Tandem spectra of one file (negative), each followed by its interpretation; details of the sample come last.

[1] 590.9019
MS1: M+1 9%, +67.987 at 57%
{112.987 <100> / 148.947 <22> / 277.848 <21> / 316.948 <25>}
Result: Reads as inorganic or metal-containing ion. Eluted at 708 s. CE 53.

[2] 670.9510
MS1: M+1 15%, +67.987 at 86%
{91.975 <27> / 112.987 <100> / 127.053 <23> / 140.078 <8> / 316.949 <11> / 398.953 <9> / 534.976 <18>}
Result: Reads as inorganic or metal-containing ion. Eluted at 705 s. CE 53.

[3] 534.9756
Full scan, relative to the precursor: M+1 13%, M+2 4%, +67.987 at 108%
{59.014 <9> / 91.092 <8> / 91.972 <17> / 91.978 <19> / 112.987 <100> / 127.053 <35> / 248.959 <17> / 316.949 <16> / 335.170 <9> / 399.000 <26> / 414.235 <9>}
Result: Reads as inorganic or metal-containing ion. Eluted at 705 s. CE 53.

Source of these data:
Organism or sample type: Rattus norvegicus
Instrument: Thermo Q Exactive Orbitrap
Time: 3 weeks treatment
Dose: 15 mg/kg/day
Health: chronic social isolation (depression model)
Treatment: fluoxetine
Material: serum
Sample: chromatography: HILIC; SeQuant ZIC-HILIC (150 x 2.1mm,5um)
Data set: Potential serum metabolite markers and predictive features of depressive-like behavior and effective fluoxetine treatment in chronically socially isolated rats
